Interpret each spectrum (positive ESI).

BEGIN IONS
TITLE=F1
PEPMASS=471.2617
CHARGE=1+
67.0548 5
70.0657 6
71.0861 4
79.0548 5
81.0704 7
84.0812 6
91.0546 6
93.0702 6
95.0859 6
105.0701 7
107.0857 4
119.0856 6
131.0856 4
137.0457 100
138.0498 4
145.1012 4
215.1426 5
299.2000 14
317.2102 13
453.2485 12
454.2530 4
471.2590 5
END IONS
Low-mass fragments fit 119.0856 C9H11+, 105.0701 C8H9+, 95.0859 C7H11+, 93.0702 C7H9+, 91.0546 C7H7+, 84.0812 C5H10N+, 81.0704 C6H9+, 70.0657 C4H8N+, 67.0548 C5H7+. Tentative formulas, best first: C25H35N4O5+ (93% of fragment height); C28H36N2NaO3+ (87% of fragment height). Retention time: 2.6 min.

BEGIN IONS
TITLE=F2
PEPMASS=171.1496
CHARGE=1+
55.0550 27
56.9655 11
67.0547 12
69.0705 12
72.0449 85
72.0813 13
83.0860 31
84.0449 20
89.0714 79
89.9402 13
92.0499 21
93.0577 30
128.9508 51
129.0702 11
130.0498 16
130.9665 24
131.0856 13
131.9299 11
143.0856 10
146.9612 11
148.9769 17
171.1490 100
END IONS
C9H19N2O+; most likely C9H18N2O as [M+H]+. No structure assigned. Estimated probability 0.80. Retention time: 2.6 min.
Fragment ions: 55.0550 C4H7+; 67.0547 C5H7+; 69.0705 C5H9+; 72.0449 C3H6NO+; 72.0813 C4H10N+; 83.0860 C6H11+; 84.0449 C4H6NO+; 89.0714 C3H9N2O+; 92.0499 C6H6N+; 93.0577 C6H7N+•; 171.1490 C9H19N2O+ precursor

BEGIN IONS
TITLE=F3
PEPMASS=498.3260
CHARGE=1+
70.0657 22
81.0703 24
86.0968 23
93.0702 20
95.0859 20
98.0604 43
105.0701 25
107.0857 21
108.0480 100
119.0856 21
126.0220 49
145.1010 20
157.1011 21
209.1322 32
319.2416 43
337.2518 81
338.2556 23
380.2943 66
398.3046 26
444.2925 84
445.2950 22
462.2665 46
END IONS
[M+H]+ of C27H47NO5S, probably CC(CCC(=O)NCCS(C)=O)C1CCC2C3C(O)CC4CC(O)CCC4(C)C3CC(O)C12C. Estimated probability 0.70. Retention time: 2.6 min.
Fragment ions: 70.0657 C4H8N+; 81.0703 C6H9+; 86.0968 C5H12N+; 93.0702 C7H9+; 95.0859 C7H11+; 98.0604 C5H8NO+; 105.0701 C8H9+; 107.0857 C8H11+; 108.0480 C3H10NOS+; 119.0856 C9H11+; 126.0220 C2H8NO3S+; 145.1010 C11H13+; 157.1011 C12H13+; 209.1322 C16H17+; 319.2416 C24H31+; 337.2518 C24H33O+; 380.2943 C26H38NO+; 398.3046 C26H40NO2+; 444.2925 C27H42NO2S+
Candidates for C27H47NO5S [M+H]+, with the chance of each: CC(CCC(=O)NCCS(C)=O)C1CCC2C3C(O)CC4CC(O)CCC4(C)C3CC(O)C12C (70%); none of these (30%)

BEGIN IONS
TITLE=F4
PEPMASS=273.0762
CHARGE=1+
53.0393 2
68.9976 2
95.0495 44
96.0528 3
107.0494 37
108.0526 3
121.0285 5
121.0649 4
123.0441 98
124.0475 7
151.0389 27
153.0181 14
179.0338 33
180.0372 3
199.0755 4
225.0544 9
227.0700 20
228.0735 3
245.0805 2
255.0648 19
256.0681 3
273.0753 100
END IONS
[M+H]+ of C15H12O5; best candidate, uncertain: BIDD:ER0071, O=C1c2c(O)cc(O)cc2OCC1c1ccc(O)cc1. Likely class: Isoflavonoids. Estimated probability 0.52. Retention time: 2.6 min.
Fragment ions: 95.0495 C6H7O+; 107.0494 C7H7O+; 121.0285 C7H5O2+; 121.0649 C8H9O+; 123.0441 C7H7O2+; 151.0389 C8H7O3+; 153.0181 C7H5O4+; 179.0338 C9H7O4+; 225.0544 C14H9O3+; 227.0700 C14H11O3+; 255.0648 C15H11O4+; 273.0753 C15H13O5+ precursor
Candidates for C15H12O5 [M+H]+, with the chance of each: BIDD:ER0071, O=C1c2c(O)cc(O)cc2OCC1c1ccc(O)cc1 (52%); 6-Hydroxydihydrodaidzein, O=C1c2cc(O)c(O)cc2OCC1c1ccc(O)cc1 (18%); 8-Hydroxydihydrodaidzein, O=C1c2ccc(O)c(O)c2OCC1c1ccc(O)cc1 (5%); 7,8-dihydroxy-3-(4-hydroxyphenyl)-3,4-dihydrochromen-2-one, O=C1Oc2c(ccc(O)c2O)CC1c1ccc(O)cc1 (4%); none of these (21%)

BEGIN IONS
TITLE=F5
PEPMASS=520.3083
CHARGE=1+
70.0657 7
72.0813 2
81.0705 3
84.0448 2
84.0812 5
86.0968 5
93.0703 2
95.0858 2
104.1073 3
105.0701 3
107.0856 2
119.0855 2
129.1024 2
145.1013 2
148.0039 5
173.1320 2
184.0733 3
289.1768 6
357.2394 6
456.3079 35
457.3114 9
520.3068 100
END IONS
Best ion formula, uncertain: C27H47NNaO5S+. Estimated probability 0.65. Retention time: 2.6 min.
Fragment ions: 70.0657 C4H8N+; 72.0813 C4H10N+; 81.0705 C6H9+; 84.0448 C4H6NO+; 84.0812 C5H10N+; 86.0968 C5H12N+; 93.0703 C7H9+; 95.0858 C7H11+; 104.1073 C5H14NO+; 105.0701 C8H9+; 107.0856 C8H11+; 119.0855 C9H11+; 145.1013 C11H13+; 173.1320 C13H17+; 184.0733 C10H11NNaO+; 289.1768 C16H26NaO3+; 357.2394 C21H34NaO3+; 456.3079 C26H43NNaO4+; 520.3068 C27H47NNaO5S+ precursor
Candidates for C27H47NO5S [M+Na]+, with the chance of each: CC(CCC(=O)NCCS(C)=O)C1CCC2C3C(O)CC4CC(O)CCC4(C)C3CC(O)C12C (7%); CC1CCC2(C)C(C1)CC(O)C1C2CCC2(C)C(C(C)CCC(=O)NCCS(=O)(=O)O)CCC12 (3%); none of these (90%)

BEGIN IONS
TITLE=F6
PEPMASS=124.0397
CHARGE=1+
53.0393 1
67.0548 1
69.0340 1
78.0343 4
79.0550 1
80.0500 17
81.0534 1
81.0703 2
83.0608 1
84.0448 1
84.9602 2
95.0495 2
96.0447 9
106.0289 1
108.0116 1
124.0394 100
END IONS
[M+H]+ of C6H5NO2; best candidate, uncertain: nicotinic acid, O=C(O)c1cccnc1. Estimated probability 0.66. Retention time: 2.6 min.
Fragment ions: 53.0393 C4H5+; 78.0343 C5H4N+; 80.0500 C5H6N+; 96.0447 C5H6NO+; 106.0289 C6H4NO+; 124.0394 C6H6NO2+ precursor
Candidates for C6H5NO2 [M+H]+, with the chance of each: nicotinic acid, O=C(O)c1cccnc1 (66%); none of these (34%)

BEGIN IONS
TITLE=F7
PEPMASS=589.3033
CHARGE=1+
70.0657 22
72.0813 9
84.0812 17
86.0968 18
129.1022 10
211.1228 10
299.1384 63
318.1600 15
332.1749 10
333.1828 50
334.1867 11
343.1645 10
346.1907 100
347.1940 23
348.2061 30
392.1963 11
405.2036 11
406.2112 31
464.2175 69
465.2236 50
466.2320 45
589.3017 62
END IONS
C33H41N4O6+; most likely C33H40N4O6 as [M+H]+. No structure assigned. Estimated probability 0.82. Retention time: 2.6 min.
Fragment ions: 70.0657 C4H8N+; 72.0813 C4H10N+; 84.0812 C5H10N+; 86.0968 C5H12N+; 129.1022 C6H13N2O+; 211.1228 C14H15N2+; 299.1384 C17H19N2O3+; 318.1600 C20H20N3O+; 332.1749 C21H22N3O+; 333.1828 C18H25N2O4+; 343.1645 C19H23N2O4+; 346.1907 C22H24N3O+; 348.2061 C22H26N3O+; 392.1963 C23H26N3O3+; 405.2036 C21H29N2O6+; 464.2175 C26H30N3O5+; 589.3017 C33H41N4O6+ precursor
Candidates for C33H40N4O6 [M+H]+, with the chance of each: CC=C1C(=CC2=NC(=Cc3[nH]c(CC4NC(=O)C(CC)=C4C)c(C)c3CCC(=O)O)C(CCC(=O)O)=C2C)NC(=O)C1C (in silico) (10%); none of these (90%)

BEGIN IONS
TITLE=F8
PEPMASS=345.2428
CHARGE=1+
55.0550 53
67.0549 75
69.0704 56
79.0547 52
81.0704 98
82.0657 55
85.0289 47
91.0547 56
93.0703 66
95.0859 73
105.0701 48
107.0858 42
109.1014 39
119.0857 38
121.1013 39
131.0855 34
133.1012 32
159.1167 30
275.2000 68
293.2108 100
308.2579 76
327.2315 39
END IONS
Neutral losses: H2O to 327.2315. Low-mass fragments fit 159.1167 C12H15+, 133.1012 C10H13+, 131.0855 C10H11+, 121.1013 C9H13+, 119.0857 C9H11+, 109.1014 C8H13+, 107.0858 C8H11+, 105.0701 C8H9+, 95.0859 C7H11+, 93.0703 C7H9+, 91.0547 C7H7+, 85.0289 C4H5O2+, 82.0657 C5H8N+, 81.0704 C6H9+, 79.0547 C6H7+, 69.0704 C5H9+, 67.0549 C5H7+, 55.0550 C4H7+. Commonly read as 91.0547 (benzyl or tropylium), though other structures fit. Retention time: 2.6 min.

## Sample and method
Organism: Mus musculus
Mass spectrometer: Q Exactive Plus
Preparation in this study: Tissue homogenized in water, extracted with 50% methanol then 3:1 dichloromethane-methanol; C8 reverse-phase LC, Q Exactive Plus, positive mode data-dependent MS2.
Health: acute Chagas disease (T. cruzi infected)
Intestine segment position: A
Time: 10 days of treatment
Material: large intestine tissue
Treatment: vehicle
Project: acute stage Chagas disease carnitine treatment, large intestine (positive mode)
